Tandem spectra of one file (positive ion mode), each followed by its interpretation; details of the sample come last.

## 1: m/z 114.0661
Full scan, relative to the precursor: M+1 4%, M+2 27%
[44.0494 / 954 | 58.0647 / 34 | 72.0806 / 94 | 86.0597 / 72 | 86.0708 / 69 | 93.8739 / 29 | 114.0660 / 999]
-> [M+H]+ of C4H7N3O, probably Creatinine, CN1CC(=O)NC1=N. Class: Carboxylic acids and derivatives. It comes off at 10.0 min. CE 50.
Ranked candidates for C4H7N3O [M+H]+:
  Creatinine, CN1CC(=O)NC1=N, p=87%
  other, p=13%
Peak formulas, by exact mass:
  44.0494: C2H6N+ loss of C2H2N2O
  86.0708: C3H8N3+ loss of CO
  114.0660: C4H8N3O+ (precursor)

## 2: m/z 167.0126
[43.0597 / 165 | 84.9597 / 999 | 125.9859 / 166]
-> Reads as calcium adduct ion (CaC5H7N2O2+). This scan alone may not settle the call. The spectrum may be mixed. It comes off at 10.0 min. CE 50.

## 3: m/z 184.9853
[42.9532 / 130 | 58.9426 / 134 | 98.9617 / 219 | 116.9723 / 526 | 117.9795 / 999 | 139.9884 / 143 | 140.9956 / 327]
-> Reads as inorganic or metal-containing ion. The spectrum may be mixed. It comes off at 10.0 min. CE 50.

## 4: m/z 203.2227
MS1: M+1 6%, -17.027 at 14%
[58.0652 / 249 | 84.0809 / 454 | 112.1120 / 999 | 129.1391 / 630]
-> Best structure, with high confidence: Spermine, NCCCNCCCCNCCCN (C10H26N4, [M+H]+). Class: Organonitrogen compounds. It comes off at 10.0 min. CE 50.
Ranked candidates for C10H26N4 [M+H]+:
  Spermine, NCCCNCCCCNCCCN, p=93%
  other, p=7%
Peak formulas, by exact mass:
  58.0652: C3H8N+
  84.0809: C5H10N+
  129.1391: C7H17N2+ (*CCCCNCCCN)

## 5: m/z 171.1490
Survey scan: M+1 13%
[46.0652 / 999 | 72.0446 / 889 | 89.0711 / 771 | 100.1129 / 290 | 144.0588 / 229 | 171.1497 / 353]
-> Ion C9H19N2O+, likely [M+H]+ of C9H18N2O; structure open. It comes off at 10.0 min. CE 50.
Ranked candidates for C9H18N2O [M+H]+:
  1-Cyclohexyl-3-ethylurea, CCNC(=O)NC1CCCCC1, p=15%
  other, p=85%
Peak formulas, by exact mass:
  46.0652: C2H8N+
  72.0446: C3H6NO+ loss of C6H13N
  89.0711: C3H9N2O+ loss of C6H10
  100.1129: C6H14N+ loss of C3H5NO
  171.1497: C9H19N2O+ (precursor)

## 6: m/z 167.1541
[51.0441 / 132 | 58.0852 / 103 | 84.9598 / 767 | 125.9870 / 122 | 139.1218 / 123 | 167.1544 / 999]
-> Best ion formula, uncertain: C10H19N2+. Some main peaks are unassigned, so the spectrum may be mixed. The spectrum may be mixed. It comes off at 10.0 min. CE 50.

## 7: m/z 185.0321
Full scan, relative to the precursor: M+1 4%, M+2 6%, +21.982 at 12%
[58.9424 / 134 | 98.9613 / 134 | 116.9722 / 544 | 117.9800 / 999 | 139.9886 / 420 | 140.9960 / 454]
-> Ion formula C5H10KN2O3+; adduct and structure open. Another ion of the same compound would help confirm this. Some main peaks are unassigned, so the spectrum may be mixed. It comes off at 10.0 min. CE 50.

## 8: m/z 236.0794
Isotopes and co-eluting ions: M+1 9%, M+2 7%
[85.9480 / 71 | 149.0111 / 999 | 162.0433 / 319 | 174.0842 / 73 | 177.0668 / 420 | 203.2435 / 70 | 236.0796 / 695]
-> [M+K]+ of C9H15N3O2; best candidate, uncertain: Hercynine, C[N+](C)(C)C(Cc1cnc[nH]1)C(=O)[O-]. Class: Carboxylic acids and derivatives. Another ion of the same compound would help confirm this. It comes off at 10.0 min. CE 50.
Peak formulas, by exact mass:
  149.0111: C5H6KN2O+ loss of C4H9NO
  162.0433: C6H9KN3+ loss of C3H6O2
  236.0796: C9H15KN3O2+ (precursor)

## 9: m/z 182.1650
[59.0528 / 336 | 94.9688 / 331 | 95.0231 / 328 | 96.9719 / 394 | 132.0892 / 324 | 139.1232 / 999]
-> Ion formula C10H20N3+; adduct and structure open. This scan alone may not settle the call. Some main peaks are unassigned, so the spectrum may be mixed. It comes off at 10.0 min. CE 50.

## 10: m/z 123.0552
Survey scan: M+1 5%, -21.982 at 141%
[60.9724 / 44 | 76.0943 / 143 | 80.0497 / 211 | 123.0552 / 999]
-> Ion C6H7N2O+, likely [M+H]+ of C6H6N2O; structure open. It comes off at 10.0 min. CE 50.
Ranked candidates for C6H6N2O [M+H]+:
  Nicotinamide, NC(=O)c1cccnc1, p=43%
  4H-pyrrolo[1,2-e][1,2,5]oxadiazine, C1=NOc2cccn2C1, p=16%
  Isonicotinamide, NC(=O)c1ccncc1, p=9%
  other, p=32%
Peak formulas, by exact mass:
  80.0497: C5H6N+ loss of HNCO
  123.0552: C6H7N2O+ (precursor)

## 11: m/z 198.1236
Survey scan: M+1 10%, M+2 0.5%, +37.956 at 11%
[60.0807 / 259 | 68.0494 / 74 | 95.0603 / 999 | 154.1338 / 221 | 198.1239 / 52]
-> [M+H]+ of C9H15N3O2, probably Hercynine, C[N+](C)(C)C(Cc1cnc[nH]1)C(=O)[O-]. Class: Carboxylic acids and derivatives. It comes off at 10.0 min. CE 50.
Ranked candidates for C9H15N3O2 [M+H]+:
  Hercynine, C[N+](C)(C)C(Cc1cnc[nH]1)C(=O)[O-], p=71%
  other, p=29%
Peak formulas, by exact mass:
  60.0807: C3H10N+ protonated trimethylamine
  68.0494: C4H6N+
  95.0603: C5H7N2+
  154.1338: C8H16N3+ loss of CO2
  198.1239: C9H16N3O2+ (precursor)

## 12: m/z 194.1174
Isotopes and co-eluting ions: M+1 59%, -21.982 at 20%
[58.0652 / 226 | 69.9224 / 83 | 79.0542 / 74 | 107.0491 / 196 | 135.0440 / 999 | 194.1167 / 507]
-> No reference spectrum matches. No formula scored well. Precursor loses C3H9N to 135.0440. Low-mass fragments fit 107.0491 C7H7O+, 79.0542 C6H7+, 58.0652 C3H8N+. It comes off at 10.1 min. CE 50.

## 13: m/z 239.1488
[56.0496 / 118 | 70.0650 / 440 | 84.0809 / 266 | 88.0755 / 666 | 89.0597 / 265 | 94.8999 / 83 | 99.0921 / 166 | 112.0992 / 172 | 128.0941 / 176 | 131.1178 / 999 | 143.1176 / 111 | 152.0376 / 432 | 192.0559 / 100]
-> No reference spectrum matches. No formula scored well. Low-mass fragments fit 143.1176 C7H15N2O+, 131.1178 C6H15N2O+, 89.0597 C4H9O2+, 88.0755 C4H10NO+, 84.0809 C5H10N+, 70.0650 C4H8N+, 56.0496 C3H6N+. The spectrum may be mixed. It comes off at 10.1 min. CE 50.

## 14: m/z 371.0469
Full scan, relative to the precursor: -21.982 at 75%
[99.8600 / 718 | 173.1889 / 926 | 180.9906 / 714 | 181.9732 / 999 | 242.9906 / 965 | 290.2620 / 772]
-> Reads as inorganic or metal-containing ion. This scan alone may not settle the call. It comes off at 10.1 min. CE 50.

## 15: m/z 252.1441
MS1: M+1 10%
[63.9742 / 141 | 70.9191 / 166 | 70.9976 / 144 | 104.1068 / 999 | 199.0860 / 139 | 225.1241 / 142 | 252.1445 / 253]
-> Best ion formula, uncertain: C10H22NO6+. This scan alone may not settle the call. It comes off at 10.1 min. CE 50.
Peak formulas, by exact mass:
  104.1068: C5H14NO+
  252.1445: C10H22NO6+ (precursor)

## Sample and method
Source: Homo sapiens (uninfected)
Mass spectrometer: Thermo Orbitrap Exploris 240
Material: red blood cells
Time: 8 h
Dose: 41 µM
Health: uninfected
Sample: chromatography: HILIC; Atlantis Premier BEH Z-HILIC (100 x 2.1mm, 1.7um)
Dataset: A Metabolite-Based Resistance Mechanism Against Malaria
